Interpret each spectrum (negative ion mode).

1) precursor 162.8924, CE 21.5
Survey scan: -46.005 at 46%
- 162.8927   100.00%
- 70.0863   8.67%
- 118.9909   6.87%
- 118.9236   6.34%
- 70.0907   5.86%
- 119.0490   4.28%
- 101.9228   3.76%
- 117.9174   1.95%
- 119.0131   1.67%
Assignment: Reads as inorganic or metal-containing ion. This scan alone may not settle the call. (p = 0.78). Eluted at 1183 s.

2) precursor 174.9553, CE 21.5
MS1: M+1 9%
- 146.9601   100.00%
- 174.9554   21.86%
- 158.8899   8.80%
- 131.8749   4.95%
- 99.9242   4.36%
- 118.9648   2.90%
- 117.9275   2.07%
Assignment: Reads as inorganic or metal-containing ion. This scan alone may not settle the call. (p = 0.78). Eluted at 1182 s.

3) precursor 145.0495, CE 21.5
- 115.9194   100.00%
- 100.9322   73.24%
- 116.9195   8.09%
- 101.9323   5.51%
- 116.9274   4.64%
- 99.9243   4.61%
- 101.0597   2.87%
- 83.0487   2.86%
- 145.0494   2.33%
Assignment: Reads as inorganic or metal-containing ion. (p = 0.80) The spectrum may be mixed. Eluted at 1182 s.

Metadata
Species: Solanum lycopersicum
Acquired on: Thermo Q Exactive Plus Orbitrap
Preparation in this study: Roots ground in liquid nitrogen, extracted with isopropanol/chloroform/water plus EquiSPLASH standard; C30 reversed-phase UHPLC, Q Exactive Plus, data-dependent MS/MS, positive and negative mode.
Strain: Moneymaker
Treatment: control (no waterlogging)
Material: roots
Extract: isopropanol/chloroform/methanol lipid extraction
Method: C30 reversed phase, negative mode
Title: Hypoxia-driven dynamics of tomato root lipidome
